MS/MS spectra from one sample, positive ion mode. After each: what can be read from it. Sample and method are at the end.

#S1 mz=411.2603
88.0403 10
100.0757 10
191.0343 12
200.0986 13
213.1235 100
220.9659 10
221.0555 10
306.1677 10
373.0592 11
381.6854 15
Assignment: Best ion formula, uncertain: C20H35N4O5+. Estimated probability 0.60. RT 1.8 min.
Annotated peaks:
m/z 221.0555 C10H9N2O4+ (loss of C10H26N2O)
m/z 213.1235 C10H17N2O3+ (loss of C10H18N2O2)
m/z 100.0757 C5H10NO+
m/z 88.0403 C3H6NO2+
Chance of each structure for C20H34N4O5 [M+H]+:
CC(C)C(N)C(=O)NC(C(=O)N1CCCC1C(=O)N1CCCC1C(=O)O)C(C)C: 15%
other: 85%

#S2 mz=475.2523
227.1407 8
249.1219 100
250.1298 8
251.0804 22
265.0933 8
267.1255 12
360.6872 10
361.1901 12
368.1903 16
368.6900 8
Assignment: The ion is C22H36N4NaO6+. A better scan would help confirm this. Estimated probability 0.93. RT 1.9 min.
Annotated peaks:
m/z 265.0933 C11H13N4O4+
m/z 250.1298 C14H17N3Na+

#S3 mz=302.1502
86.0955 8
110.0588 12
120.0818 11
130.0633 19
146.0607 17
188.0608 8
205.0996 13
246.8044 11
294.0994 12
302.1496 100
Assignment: Ion C16H20N3O3+, likely [M+H]+ of C16H19N3O3; structure open. A better scan would help confirm this. Estimated probability 0.84. RT 1.9 min.
Annotated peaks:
m/z 302.1496 C16H20N3O3+ precursor
m/z 188.0608 C15H8+•
m/z 146.0607 C9H8NO+ (loss of C7H12N2O2)
m/z 110.0588 C6H8NO+ (loss of C10H12N2O2)
m/z 86.0955 C5H12N+
Chance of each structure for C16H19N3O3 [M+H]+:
prolyltryptophan, O=C(O)C(Cc1c[nH]c2ccccc12)NC(=O)C1CCCN1: 31%
other: 69%

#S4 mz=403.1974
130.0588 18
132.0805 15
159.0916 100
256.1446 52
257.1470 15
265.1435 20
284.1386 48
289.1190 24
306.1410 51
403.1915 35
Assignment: Best ion formula, uncertain: C20H27N4O5+. Estimated probability 0.58. RT 2.0 min.
Annotated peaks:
m/z 289.1190 C15H17N2O4+ (loss of C5H10N2O)
m/z 284.1386 C16H18N3O2+ (loss of C4H9NO3)
m/z 256.1446 C15H18N3O+ (loss of C5H9NO4)
m/z 159.0916 C10H11N2+
m/z 132.0805 C9H10N+
Chance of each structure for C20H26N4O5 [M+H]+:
CC(O)C(NC(=O)C(Cc1c[nH]c2ccccc12)NC(=O)C1CCCN1)C(=O)O: 29%
CC(O)C(NC(=O)C1CCCN1C(=O)C(N)Cc1c[nH]c2ccccc12)C(=O)O: 16%
other: 55%

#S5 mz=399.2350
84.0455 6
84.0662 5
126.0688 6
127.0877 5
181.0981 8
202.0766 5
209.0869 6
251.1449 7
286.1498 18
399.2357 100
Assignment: Best ion formula, uncertain: C17H31N6O5+. A better scan would help confirm this. RT 2.0 min.

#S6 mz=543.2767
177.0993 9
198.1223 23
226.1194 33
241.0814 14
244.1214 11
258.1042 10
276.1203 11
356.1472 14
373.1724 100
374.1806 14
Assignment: Ion C23H39N6O9+, likely [M+H]+ of C23H38N6O9; structure open. A better scan would help confirm this. Estimated probability 0.90. RT 2.0 min.
Annotated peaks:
m/z 374.1806 C17H28NO8+ (loss of C6H11N5O)
m/z 356.1472 C20H22NO5+ (loss of C3H17N5O4)
m/z 258.1042 C5H16N5O7+
m/z 244.1214 C14H16N2O2+•
m/z 198.1223 C9H16N3O2+

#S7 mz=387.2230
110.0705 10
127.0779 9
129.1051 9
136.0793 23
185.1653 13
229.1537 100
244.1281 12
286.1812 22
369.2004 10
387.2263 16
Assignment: Best ion formula, uncertain: C17H31N4O6+. Estimated probability 0.63. RT 2.1 min.
Annotated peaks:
m/z 387.2263 C17H31N4O6+ precursor
m/z 244.1281 C10H18N3O4+ (loss of C7H13NO2)
m/z 229.1537 C11H21N2O3+ (loss of C6H10N2O3)
m/z 185.1653 C10H21N2O+
m/z 110.0705 C5H8N3+

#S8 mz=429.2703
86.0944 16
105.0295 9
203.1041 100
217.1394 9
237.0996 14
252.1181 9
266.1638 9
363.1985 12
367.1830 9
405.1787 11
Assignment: Best ion formula, uncertain: C20H37N4O6+. Estimated probability 0.58. RT 2.1 min.
Annotated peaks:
m/z 266.1638 C17H20N3+ (loss of C3H17NO6)
m/z 252.1181 C8H18N3O6+ (loss of C12H19N)
m/z 237.0996 C12H15NO4+•
m/z 203.1041 C11H13N3O+•
m/z 105.0295 C2H5N2O3+

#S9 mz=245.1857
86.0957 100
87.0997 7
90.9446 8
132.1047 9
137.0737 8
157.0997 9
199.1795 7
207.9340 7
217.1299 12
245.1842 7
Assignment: [M+H]+ of C12H24N2O3; a weak lead is Leucylleucine, CC(C)CC(N)C(=O)NC(CC(C)C)C(=O)O or something close to it. Likely class: Carboxylic acids and derivatives. A better scan would help confirm this. Estimated probability 0.67. RT 2.1 min.
Annotated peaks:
m/z 245.1842 C12H25N2O3+ precursor
m/z 199.1795 C11H23N2O+ (loss of CH2O2)
m/z 86.0957 C5H12N+ (loss of C7H13NO3)
Chance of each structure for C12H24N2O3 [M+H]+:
Leucylleucine, CC(C)CC(N)C(=O)NC(CC(C)C)C(=O)O: 35%
H-Leu-Ile-OH, CCC(C)C(NC(=O)C(N)CC(C)C)C(=O)O: 4%
other: 61%

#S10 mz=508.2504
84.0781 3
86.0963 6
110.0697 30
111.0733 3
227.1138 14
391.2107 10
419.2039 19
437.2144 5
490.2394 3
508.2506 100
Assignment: Ion C22H34N7O7+, likely [M+H]+ of C22H33N7O7; structure open. Estimated probability 0.85. RT 2.1 min.
Annotated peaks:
m/z 508.2506 C22H34N7O7+ precursor
m/z 490.2394 C22H32N7O6+ (loss of H2O)
m/z 437.2144 C19H29N6O6+ (loss of C3H5NO)
m/z 419.2039 C19H27N6O5+ (loss of C3H7NO2)
m/z 227.1138 C9H15N4O3+
m/z 110.0697 C5H8N3+
m/z 86.0963 C5H12N+
Chance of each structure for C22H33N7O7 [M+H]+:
CC(C)CC(NC(=O)CNC(=O)C1CCC(=O)N1)C(=O)NC(Cc1cnc[nH]1)C(=O)NC(C)C(=O)O (in silico): 12%
CCC(C)C(NC(=O)CNC(=O)C1CCC(=O)N1)C(=O)NC(Cc1cnc[nH]1)C(=O)NC(C)C(=O)O (in silico): 7%
other: 81%

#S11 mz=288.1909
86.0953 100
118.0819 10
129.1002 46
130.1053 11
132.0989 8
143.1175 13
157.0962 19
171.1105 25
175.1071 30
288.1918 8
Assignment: Ion C13H26N3O4+, likely [M+H]+ of C13H25N3O4; structure open. A better scan would help confirm this. Estimated probability 0.92. RT 2.1 min.
Annotated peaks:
m/z 288.1918 C13H26N3O4+ precursor
m/z 175.1071 C7H15N2O3+ (loss of C6H11NO)
m/z 157.0962 C7H13N2O2+ (loss of C6H13NO2)
m/z 143.1175 C7H15N2O+ (loss of C6H11NO3)
m/z 86.0953 C5H12N+
Chance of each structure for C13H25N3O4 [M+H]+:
Gly-Val-Ile, CCC(C)C(NC(=O)C(NC(=O)CN)C(C)C)C(=O)O: 7%
Gly-Val-Leu, CC(C)CC(NC(=O)C(NC(=O)CN)C(C)C)C(=O)O: 5%
other: 88%

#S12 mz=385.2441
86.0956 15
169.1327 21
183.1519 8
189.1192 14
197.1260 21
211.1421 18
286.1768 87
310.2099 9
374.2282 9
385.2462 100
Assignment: Best ion formula, uncertain: C18H33N4O5+. Estimated probability 0.61. RT 2.1 min.
Annotated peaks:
m/z 385.2462 C18H33N4O5+ precursor
m/z 310.2099 C16H28N3O3+ (loss of C2H5NO2)
m/z 211.1421 C11H19N2O2+ (loss of C7H14N2O3)
m/z 169.1327 C9H17N2O+
m/z 86.0956 C5H12N+

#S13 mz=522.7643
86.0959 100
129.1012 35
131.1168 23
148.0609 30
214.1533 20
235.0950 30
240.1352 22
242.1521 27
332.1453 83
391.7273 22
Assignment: Small ions: 86.0959 C5H12N+. Commonly read as 86.0959 (leucine or isoleucine immonium), though other structures fit. RT 2.2 min.

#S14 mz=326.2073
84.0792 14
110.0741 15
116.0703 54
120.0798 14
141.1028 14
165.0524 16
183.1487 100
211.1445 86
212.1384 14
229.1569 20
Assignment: Ion C16H28N3O4+, likely [M+H]+ of C16H27N3O4; structure open. Estimated probability 0.84. RT 2.2 min.
Annotated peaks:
m/z 229.1569 C14H19N3+•
m/z 212.1384 C10H18N3O2+ (loss of C6H10O2)
m/z 211.1445 C11H19N2O2+ (loss of C5H9NO2)
m/z 183.1487 C10H19N2O+ (loss of C6H9NO3)
m/z 165.0524 C7H7N3O2+•
m/z 141.1028 C7H13N2O+ (loss of C9H15NO3)
m/z 120.0798 C8H10N+
m/z 116.0703 C5H10NO2+
Chance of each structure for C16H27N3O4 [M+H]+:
Pro-Leu-Pro, CC(C)CC(NC(=O)C1CCCN1)C(=O)N1CCCC1C(=O)O: 29%
Pro-Ile-Pro, CCC(C)C(NC(=O)C1CCCN1)C(=O)N1CCCC1C(=O)O: 27%
other: 44%

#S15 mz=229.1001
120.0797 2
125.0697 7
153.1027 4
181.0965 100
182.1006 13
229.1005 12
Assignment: [M+H]+ of C10H16N2O2S; a weak lead is cyclo(methionylpropyl), CSCCC1NC(=O)C2CCCN2C1=O or something close to it. Estimated probability 0.59. RT 2.2 min.
Annotated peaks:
m/z 229.1005 C10H17N2O2S+ precursor
m/z 181.0965 C9H13N2O2+ (loss of CH4S)
m/z 125.0697 C6H9N2O+ (loss of C4H8OS)
Chance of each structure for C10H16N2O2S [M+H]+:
cyclo(methionylpropyl), CSCCC1NC(=O)C2CCCN2C1=O: 59%
other: 41%

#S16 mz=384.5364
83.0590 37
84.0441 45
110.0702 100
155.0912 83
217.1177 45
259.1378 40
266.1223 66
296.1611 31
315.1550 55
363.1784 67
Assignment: Small ions: 84.0441 C4H6NO+. Commonly read as 84.0441 (glutamate or glutamine fragment), though other structures fit. RT 2.2 min.

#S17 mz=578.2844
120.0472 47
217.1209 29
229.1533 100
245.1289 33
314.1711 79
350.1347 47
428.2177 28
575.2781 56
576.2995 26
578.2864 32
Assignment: Ion C24H44N5O9S+, likely [M+H]+ of C24H43N5O9S; structure open. Estimated probability 0.81. RT 2.2 min.
Annotated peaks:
m/z 578.2864 C24H44N5O9S+ precursor
m/z 245.1289 C14H17N2O2+
m/z 229.1533 C11H21N2O3+
m/z 217.1209 C14H17O2+
m/z 120.0472 C4H10NOS+
Chance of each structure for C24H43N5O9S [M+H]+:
CC(C)CC(NC(=O)C1CCCN1C(=O)C(CCS(C)=O)NC(=O)C(NC(=O)C(N)C(C)O)C(C)O)C(=O)O (in silico): 7%
CCC(C)C(NC(=O)C1CCCN1C(=O)C(CCS(C)=O)NC(=O)C(NC(=O)C(N)C(C)O)C(C)O)C(=O)O (in silico): 3%
other: 90%

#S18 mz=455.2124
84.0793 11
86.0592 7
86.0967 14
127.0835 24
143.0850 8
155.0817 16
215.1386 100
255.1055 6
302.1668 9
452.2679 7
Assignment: Best ion formula, uncertain: C20H31N4O8+. A better scan would help confirm this. Estimated probability 0.78. RT 2.2 min.
Annotated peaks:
m/z 215.1386 C10H19N2O3+
m/z 155.0817 C7H11N2O2+
m/z 143.0850 C11H11+
m/z 86.0967 C5H12N+
m/z 86.0592 C4H8NO+

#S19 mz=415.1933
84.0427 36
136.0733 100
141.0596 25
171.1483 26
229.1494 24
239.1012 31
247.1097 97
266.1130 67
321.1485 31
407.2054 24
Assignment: No confident match or formula. RT 2.2 min.

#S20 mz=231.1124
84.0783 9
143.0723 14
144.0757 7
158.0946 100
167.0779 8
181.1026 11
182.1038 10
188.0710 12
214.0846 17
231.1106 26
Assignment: The ion is C13H15N2O2+. Much of the strong signal is not assigned to this ion. RT 2.2 min.

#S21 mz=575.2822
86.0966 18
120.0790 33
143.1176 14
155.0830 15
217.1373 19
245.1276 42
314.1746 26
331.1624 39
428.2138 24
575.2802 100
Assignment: [M+H]+ of C27H38N6O8; a weak lead is NC(=O)CCC(NC(=O)C1CCCN1C(=O)C1CCCN1C(=O)C(N)Cc1ccccc1)C(=O)NC(CO)C(=O)O or something close to it. Likely class: Polypeptides. A better scan would help confirm this. Estimated probability 0.69. RT 2.2 min.
Annotated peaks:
m/z 575.2802 C27H39N6O8+ precursor
m/z 314.1746 C19H24NO3+
m/z 245.1276 C14H17N2O2+
m/z 143.1176 C7H15N2O+
m/z 86.0966 C5H12N+
Chance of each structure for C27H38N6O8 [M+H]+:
NC(=O)CCC(NC(=O)C1CCCN1C(=O)C1CCCN1C(=O)C(N)Cc1ccccc1)C(=O)NC(CO)C(=O)O: 69%
other: 31%

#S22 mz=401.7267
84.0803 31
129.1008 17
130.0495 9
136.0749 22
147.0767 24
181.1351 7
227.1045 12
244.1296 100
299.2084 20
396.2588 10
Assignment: Small ions: 130.0495 C5H8NO3+, 84.0803 C5H10N+. Commonly read as 84.0803 (lysine or pipecolate immonium), though other structures fit. RT 2.2 min.

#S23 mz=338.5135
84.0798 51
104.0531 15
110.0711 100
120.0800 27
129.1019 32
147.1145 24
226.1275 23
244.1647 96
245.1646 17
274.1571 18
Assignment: Small ions: 120.0800 C8H10N+, 84.0798 C5H10N+. Commonly read as 120.0800 (phenylalanine immonium), 84.0798 (lysine or pipecolate immonium), though other structures fit. RT 2.2 min.

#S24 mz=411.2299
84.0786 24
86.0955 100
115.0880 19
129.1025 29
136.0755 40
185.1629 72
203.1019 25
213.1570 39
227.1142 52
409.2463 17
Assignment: Small ions: 129.1025 C6H13N2O+, 86.0955 C5H12N+. Commonly read as 86.0955 (leucine or isoleucine immonium), though other structures fit. RT 2.2 min.

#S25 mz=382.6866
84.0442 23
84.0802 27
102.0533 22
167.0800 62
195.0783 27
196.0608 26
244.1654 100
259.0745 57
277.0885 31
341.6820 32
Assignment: Small ions: 84.0802 C5H10N+, 84.0442 C4H6NO+. Commonly read as 84.0802 (lysine or pipecolate immonium), 84.0442 (glutamate or glutamine fragment), though other structures fit. RT 2.2 min.

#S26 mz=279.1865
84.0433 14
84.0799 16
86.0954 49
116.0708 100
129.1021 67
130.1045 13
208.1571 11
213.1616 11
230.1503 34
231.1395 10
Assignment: Best ion formula, uncertain: C19H23N2+. A better scan would help confirm this. Much of the strong signal is not assigned to this ion. RT 2.3 min.

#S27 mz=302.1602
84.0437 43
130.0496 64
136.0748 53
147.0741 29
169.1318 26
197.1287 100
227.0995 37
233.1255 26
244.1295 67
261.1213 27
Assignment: Small ions: 130.0496 C5H8NO3+, 84.0437 C4H6NO+. Commonly read as 84.0437 (glutamate or glutamine fragment), though other structures fit. RT 2.3 min.

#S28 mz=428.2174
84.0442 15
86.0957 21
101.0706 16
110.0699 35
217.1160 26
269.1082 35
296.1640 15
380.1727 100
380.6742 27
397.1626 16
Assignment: Small ions: 101.0706 C4H9N2O+, 86.0957 C5H12N+, 84.0442 C4H6NO+. Commonly read as 86.0957 (leucine or isoleucine immonium), though other structures fit. RT 2.3 min.

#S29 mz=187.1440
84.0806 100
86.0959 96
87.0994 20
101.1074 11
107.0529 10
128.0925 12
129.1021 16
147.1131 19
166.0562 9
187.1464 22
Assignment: Ion C9H19N2O2+, likely [M+H]+ of C9H18N2O2; structure open. Estimated probability 0.80. RT 2.3 min.
Annotated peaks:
m/z 147.1131 C6H15N2O2+ (loss of C3H4)
m/z 129.1021 C6H13N2O+ (loss of C3H6O)
m/z 101.1074 C5H13N2+ (loss of C4H6O2)
m/z 86.0959 C5H12N+ (loss of C4H7NO2)
m/z 84.0806 C5H10N+ (loss of C4H9NO2)

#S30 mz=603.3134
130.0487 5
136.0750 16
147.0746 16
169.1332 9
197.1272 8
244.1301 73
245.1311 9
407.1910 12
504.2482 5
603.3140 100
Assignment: [M+H]+ of C29H42N6O8; probably CC(C)C(N)C(=O)N1CCCC1C(=O)NC(Cc1ccc(O)cc1)C(=O)N1CCCC1C(=O)NC(CCC(N)=O)C(=O)O or a near isomer. Estimated probability 0.77. RT 2.3 min.
Annotated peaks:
m/z 603.3140 C29H43N6O8+ precursor
m/z 407.1910 C19H27N4O6+ (loss of C10H16N2O2)
m/z 197.1272 C10H17N2O2+
m/z 169.1332 C9H17N2O+
m/z 136.0750 C8H10NO+
m/z 130.0487 C5H8NO3+
Chance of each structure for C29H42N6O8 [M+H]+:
CC(C)C(N)C(=O)N1CCCC1C(=O)NC(Cc1ccc(O)cc1)C(=O)N1CCCC1C(=O)NC(CCC(N)=O)C(=O)O: 77%
other: 23%

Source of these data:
Source given for the study: Homo sapiens
Mass spectrometer: maXis
Preparation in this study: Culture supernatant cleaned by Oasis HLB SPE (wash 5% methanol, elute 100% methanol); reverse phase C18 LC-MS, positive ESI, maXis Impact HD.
Strain: Klebsiella pneumoniae subsp. pneumoniae WGLW1
Setting: aerobic
Medium: brain heart infusion broth
Material: culture supernatant
Method: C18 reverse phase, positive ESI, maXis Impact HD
Extract: SPE, 100% methanol elution
Title: HMP cultures full set
